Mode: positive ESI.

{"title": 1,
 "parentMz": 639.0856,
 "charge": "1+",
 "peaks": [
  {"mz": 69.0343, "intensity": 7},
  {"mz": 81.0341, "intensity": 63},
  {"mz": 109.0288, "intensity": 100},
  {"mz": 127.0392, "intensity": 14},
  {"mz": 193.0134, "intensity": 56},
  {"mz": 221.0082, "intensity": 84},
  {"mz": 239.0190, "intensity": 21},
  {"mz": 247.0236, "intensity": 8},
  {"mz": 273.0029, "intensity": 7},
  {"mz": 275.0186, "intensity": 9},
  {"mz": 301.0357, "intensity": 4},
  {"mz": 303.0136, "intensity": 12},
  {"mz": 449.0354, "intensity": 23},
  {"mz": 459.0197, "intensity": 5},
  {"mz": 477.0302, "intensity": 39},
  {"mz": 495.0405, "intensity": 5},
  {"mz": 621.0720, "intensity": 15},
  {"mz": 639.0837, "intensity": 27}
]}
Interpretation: Tentative formulas, best first: C26H23O19+ (100% of fragment height). Assuming C26H23O19+: fragment formulas: 109.0288 C6H5O2+, 81.0341 C5H5O+. Retention 1.9 min.

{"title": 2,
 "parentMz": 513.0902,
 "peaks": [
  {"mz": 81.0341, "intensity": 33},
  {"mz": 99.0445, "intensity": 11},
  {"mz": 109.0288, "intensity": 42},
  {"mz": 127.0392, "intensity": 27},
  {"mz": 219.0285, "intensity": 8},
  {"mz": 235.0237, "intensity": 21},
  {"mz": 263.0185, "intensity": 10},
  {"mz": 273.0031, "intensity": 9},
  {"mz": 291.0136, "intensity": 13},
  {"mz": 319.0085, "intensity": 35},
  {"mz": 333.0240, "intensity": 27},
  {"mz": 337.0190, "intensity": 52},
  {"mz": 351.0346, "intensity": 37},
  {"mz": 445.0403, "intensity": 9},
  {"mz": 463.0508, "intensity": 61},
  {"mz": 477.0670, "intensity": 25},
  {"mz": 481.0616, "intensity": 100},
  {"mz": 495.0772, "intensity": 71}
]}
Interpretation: C21H21O15+; most likely C21H20O15 as [M+H]+. No structure assigned. Retention 1.9 min.

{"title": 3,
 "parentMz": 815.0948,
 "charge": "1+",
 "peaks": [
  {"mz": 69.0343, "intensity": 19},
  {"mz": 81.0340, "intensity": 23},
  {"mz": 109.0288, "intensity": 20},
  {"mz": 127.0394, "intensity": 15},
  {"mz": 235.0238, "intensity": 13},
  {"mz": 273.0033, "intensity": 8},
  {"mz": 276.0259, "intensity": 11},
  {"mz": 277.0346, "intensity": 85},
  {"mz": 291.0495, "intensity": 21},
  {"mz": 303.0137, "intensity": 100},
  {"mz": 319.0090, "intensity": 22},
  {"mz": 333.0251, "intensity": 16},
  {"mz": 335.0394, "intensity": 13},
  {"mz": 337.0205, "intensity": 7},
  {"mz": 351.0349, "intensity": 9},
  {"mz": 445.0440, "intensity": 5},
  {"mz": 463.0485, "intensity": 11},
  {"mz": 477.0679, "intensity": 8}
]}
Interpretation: Assigned ions: 291.0495 C14H11O7+, 277.0346 C13H9O7+, 81.0340 C5H5O+. C35H27O23+; most likely C35H26O23 as [M+H]+. No structure assigned. Retention 2.1 min.

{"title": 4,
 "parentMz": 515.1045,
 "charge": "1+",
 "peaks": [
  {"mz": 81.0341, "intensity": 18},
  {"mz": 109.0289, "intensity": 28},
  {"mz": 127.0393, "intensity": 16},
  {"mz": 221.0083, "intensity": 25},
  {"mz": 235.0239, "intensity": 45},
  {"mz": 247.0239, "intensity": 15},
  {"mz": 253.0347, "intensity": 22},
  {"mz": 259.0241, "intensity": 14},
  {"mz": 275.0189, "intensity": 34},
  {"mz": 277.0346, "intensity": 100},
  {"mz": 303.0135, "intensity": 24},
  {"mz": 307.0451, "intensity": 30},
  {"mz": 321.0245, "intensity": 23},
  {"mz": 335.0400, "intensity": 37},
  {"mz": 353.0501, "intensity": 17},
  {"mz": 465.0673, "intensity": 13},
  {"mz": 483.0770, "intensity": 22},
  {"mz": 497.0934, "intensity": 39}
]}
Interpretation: Precursor loses H2O to 497.0934, CH4O to 483.0770, C6H12O6 to 335.0400. C21H23O15+; most likely C21H22O15 as [M+H]+. No structure assigned. Retention 2.3 min.

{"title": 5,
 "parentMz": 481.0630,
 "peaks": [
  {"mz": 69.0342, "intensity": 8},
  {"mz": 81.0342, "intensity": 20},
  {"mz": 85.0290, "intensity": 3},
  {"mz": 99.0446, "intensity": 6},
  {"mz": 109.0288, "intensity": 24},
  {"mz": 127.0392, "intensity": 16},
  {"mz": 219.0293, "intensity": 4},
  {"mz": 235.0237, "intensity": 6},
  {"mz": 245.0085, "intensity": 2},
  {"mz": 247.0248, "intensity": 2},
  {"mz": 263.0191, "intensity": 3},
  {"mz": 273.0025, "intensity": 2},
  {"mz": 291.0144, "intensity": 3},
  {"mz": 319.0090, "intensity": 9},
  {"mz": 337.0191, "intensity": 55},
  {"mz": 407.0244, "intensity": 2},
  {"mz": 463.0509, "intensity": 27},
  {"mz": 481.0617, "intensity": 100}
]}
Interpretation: Precursor loses C6H10O5 to 319.0090. Peaks explained: 463.0509 C20H15O13+, 337.0191 C14H9O10+, 127.0392 C6H7O3+, 109.0288 C6H5O2+, 81.0342 C5H5O+, 69.0342 C4H5O+. C20H17O14+; most likely C20H16O14 as [M+H]+. No structure assigned. Retention 2.3 min.

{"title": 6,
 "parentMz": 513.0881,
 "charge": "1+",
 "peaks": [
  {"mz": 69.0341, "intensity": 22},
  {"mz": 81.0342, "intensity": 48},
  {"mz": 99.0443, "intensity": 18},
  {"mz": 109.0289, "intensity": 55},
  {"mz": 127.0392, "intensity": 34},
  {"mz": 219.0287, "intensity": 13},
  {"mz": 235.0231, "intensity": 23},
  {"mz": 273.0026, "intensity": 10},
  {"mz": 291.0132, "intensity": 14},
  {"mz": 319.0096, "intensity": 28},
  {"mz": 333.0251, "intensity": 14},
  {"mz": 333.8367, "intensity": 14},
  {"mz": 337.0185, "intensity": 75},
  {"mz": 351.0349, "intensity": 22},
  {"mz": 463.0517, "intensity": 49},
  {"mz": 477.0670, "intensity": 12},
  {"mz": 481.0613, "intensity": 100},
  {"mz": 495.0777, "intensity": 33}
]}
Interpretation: Precursor loses H2O to 495.0777, CH4O to 481.0613, C6H10O5 to 351.0349, C6H12O6 to 333.0251. Fragment formulas: 481.0613 C20H17O14+, 337.0185 C14H9O10+, 109.0289 C6H5O2+. C21H21O15+; most likely C21H20O15 as [M+H]+. No structure assigned. Retention 2.4 min.

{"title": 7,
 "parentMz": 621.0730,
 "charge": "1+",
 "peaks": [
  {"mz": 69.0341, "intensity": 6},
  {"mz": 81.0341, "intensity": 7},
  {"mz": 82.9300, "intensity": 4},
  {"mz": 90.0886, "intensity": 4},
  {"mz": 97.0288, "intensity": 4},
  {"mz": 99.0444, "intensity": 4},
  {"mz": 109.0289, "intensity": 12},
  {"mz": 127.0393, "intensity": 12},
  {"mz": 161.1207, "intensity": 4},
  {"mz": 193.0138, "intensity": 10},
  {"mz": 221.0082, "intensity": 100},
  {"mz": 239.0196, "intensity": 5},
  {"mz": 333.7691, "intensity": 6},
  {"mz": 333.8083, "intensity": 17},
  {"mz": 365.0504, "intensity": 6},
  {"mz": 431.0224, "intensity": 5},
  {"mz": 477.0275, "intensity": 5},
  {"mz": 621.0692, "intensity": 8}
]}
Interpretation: Peaks explained: 193.0138 C9H5O5+, 127.0393 C6H7O3+, 109.0289 C6H5O2+, 81.0341 C5H5O+. Tentative composition C26H21O18+. Retention 2.6 min.

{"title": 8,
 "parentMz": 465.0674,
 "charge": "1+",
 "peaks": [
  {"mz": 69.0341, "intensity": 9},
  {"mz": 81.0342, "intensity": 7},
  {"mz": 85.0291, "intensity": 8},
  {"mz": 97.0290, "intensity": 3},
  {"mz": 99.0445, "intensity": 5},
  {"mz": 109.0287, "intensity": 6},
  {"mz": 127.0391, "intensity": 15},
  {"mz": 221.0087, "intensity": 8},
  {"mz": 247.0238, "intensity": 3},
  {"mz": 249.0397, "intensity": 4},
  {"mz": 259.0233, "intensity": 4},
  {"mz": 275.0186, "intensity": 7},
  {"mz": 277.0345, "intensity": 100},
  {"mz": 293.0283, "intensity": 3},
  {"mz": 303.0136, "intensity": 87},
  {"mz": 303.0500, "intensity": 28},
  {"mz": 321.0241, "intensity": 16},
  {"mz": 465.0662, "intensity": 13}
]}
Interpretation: Precursor loses C6H10O5 to 303.0136. Peaks explained: 303.0500 C15H11O7+, 277.0345 C13H9O7+. Tentatively O=C1OCC2OC(O)C(OC(=O)c3cc(O)c(O)c(O)c3-c3c1cc(O)c(O)c3O)C(O)C2O or a related isomer (C20H18O14, [M+H-H2O]+). Retention 3.5 min.
Chance of each structure for C20H18O14 [M+H-H2O]+: O=C1OCC2OC(O)C(O)C(OC(=O)c3cc(O)c(O)c(O)c3-c3c1cc(O)c(O)c3O)C2O (0.05) | O=C1OCC2OC(O)C(OC(=O)c3cc(O)c(O)c(O)c3-c3c1cc(O)c(O)c3O)C(O)C2O (0.04) | O=C1OC2C(O)OC(CO)C(O)C2OC(=O)c2cc(O)c(O)c(O)c2-c2c1cc(O)c(O)c2O (0.04) | O=CC(O)C1OC(=O)c2cc(O)c(O)c(O)c2-c2c(cc(O)c(O)c2O)C(=O)OCC(O)C1O (0.04) | O=C1OCC2OC(O)C(O)C(O)C2OC(=O)c2cc(O)c(O)c(O)c2-c2c1cc(O)c(O)c2O (0.04) | none of these (0.79)

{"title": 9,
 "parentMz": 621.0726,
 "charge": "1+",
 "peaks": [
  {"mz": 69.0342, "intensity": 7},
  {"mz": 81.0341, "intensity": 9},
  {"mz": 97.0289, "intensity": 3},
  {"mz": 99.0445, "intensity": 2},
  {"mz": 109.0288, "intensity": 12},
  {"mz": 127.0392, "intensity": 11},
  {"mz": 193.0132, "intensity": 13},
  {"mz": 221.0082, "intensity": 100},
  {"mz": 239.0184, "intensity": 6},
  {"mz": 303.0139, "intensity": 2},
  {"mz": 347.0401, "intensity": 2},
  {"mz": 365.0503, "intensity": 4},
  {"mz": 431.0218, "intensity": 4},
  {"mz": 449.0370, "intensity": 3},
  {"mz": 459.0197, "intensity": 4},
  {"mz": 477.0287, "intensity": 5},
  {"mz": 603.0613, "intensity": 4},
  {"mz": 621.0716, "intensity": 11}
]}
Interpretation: Assigned ions: 193.0132 C9H5O5+, 109.0288 C6H5O2+. Tentative composition C26H21O18+. Retention 3.5 min.

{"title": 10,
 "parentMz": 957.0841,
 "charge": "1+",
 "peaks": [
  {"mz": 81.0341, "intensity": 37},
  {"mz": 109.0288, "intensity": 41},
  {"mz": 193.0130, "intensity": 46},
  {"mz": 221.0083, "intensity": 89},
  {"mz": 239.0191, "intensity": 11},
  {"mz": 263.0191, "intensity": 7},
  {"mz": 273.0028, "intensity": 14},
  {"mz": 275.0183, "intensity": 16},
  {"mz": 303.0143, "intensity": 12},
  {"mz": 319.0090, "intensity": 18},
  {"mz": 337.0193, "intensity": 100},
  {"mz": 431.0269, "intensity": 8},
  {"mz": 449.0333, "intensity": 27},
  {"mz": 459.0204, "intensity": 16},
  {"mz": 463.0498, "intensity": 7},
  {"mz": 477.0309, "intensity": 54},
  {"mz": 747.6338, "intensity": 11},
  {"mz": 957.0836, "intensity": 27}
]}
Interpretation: Fragments: 477.0309 C20H13O14+, 449.0333 C19H13O13+, 337.0193 C14H9O10+, 193.0130 C9H5O5+, 109.0288 C6H5O2+, 81.0341 C5H5O+. Tentative composition C40H29O28+. Retention 4.1 min.

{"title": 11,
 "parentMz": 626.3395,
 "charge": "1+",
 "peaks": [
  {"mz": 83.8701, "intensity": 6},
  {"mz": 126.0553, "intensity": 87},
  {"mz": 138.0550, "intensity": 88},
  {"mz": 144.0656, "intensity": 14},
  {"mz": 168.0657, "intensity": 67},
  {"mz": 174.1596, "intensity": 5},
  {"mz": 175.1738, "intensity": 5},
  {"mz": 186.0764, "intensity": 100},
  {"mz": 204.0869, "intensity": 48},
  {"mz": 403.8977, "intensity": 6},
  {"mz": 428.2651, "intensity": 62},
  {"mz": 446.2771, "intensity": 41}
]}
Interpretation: Precursor loses C6H12O6 to 446.2771. Tentative composition C28H52NO14+. A better scan would help confirm this. Retention 5.0 min.

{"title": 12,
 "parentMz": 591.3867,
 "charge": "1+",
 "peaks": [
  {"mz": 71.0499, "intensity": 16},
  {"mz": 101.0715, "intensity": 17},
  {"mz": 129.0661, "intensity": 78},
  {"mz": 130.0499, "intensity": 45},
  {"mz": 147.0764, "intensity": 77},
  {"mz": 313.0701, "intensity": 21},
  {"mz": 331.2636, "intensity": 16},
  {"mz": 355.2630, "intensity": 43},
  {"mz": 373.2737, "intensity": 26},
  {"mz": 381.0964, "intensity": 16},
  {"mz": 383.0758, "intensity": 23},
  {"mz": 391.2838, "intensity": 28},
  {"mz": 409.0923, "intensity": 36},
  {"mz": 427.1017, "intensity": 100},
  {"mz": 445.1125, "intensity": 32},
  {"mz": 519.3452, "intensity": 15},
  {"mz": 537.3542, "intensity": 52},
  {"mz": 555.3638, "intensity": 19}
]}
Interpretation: Precursor loses 3 H2O to 537.3542. Tentative composition C34H55O8+. A better scan would help confirm this. Some main peaks are unassigned, so the spectrum may be mixed. Retention 5.1 min.

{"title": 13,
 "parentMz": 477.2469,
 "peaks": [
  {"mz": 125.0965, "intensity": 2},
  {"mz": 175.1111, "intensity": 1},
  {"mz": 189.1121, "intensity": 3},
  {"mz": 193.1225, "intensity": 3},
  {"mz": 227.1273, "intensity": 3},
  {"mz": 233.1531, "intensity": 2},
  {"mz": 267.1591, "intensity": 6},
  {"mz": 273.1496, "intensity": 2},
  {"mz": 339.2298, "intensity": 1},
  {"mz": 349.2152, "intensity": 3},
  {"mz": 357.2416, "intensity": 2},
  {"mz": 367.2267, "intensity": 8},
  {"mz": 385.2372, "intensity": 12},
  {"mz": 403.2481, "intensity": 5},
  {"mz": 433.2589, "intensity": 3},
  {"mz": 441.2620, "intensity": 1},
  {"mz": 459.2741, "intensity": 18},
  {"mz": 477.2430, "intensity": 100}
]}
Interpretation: Precursor loses CO2 to 433.2589, C2H2O3 to 403.2481. Fragments with one fitting formula: 125.0965 C8H13O+. Retention 5.4 min.

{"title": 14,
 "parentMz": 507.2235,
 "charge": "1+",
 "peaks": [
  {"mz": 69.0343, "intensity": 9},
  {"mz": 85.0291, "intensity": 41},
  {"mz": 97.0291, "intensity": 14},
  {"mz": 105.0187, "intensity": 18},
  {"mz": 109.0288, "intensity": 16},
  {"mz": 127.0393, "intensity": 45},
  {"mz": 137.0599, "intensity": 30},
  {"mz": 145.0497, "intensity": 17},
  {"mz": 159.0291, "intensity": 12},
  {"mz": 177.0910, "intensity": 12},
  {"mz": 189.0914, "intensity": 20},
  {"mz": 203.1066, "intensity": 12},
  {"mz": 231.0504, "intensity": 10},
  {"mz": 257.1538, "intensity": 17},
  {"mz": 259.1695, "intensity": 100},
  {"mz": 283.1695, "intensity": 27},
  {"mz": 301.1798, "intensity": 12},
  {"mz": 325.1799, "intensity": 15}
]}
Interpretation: Fragments: 259.1695 C17H23O2+, 127.0393 C6H7O3+, 85.0291 C4H5O2+. C26H35O10+; most likely C26H34O10 as [M+H]+. No structure assigned. Retention 5.4 min.

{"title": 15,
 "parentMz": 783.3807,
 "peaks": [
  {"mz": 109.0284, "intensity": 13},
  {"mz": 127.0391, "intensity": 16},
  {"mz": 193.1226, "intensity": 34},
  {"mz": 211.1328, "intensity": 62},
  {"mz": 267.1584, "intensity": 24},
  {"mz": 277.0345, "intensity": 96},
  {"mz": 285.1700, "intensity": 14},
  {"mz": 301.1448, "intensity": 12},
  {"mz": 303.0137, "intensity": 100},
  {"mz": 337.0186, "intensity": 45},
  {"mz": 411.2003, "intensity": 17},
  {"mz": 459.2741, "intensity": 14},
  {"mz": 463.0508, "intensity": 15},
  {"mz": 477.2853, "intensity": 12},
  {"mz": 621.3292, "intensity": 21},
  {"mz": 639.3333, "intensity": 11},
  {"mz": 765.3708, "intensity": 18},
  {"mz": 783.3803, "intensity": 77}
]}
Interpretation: Precursor loses H2O to 765.3708, C6H10O5 to 621.3292, C12H20O10 to 459.2741. Fragments with one fitting formula: 127.0391 C6H7O3+. Retention 5.5 min.

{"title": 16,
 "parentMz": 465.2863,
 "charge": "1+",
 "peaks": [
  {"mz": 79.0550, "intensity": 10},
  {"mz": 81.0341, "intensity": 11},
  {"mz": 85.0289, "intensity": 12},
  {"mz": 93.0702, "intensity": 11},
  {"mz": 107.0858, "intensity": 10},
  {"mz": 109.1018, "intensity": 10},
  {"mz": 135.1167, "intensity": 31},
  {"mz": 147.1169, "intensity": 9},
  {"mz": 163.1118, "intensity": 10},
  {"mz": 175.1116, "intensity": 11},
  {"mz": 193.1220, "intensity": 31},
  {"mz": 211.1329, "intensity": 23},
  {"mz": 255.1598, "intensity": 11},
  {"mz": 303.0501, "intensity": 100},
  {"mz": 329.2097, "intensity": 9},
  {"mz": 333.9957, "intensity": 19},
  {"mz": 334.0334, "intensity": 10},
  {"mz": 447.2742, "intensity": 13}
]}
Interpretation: Fragments with one fitting formula: 147.1169 C11H15+, 135.1167 C10H15+, 109.1018 C8H13+, 107.0858 C8H11+, 93.0702 C7H9+, 85.0289 C4H5O2+, 81.0341 C5H5O+, 79.0550 C6H7+. Retention 6.0 min.

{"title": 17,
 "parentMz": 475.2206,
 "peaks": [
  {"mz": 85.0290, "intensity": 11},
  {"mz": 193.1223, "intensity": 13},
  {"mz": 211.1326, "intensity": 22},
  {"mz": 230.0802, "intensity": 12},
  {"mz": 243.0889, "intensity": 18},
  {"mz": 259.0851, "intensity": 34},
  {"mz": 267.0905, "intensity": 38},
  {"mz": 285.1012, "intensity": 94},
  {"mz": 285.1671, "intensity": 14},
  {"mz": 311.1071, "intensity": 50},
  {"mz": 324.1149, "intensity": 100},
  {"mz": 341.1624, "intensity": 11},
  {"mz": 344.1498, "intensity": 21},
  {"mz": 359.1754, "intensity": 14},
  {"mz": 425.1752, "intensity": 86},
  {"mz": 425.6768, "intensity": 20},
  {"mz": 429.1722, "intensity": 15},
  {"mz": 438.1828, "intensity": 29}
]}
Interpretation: Fragments with one fitting formula: 85.0290 C4H5O2+. Retention 6.3 min.

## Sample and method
Source: Geranium maculatum
Acquired on: Orbitrap Fusion
Sample: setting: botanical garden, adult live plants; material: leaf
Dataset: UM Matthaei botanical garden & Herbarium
Tags: Plant peptides
Repository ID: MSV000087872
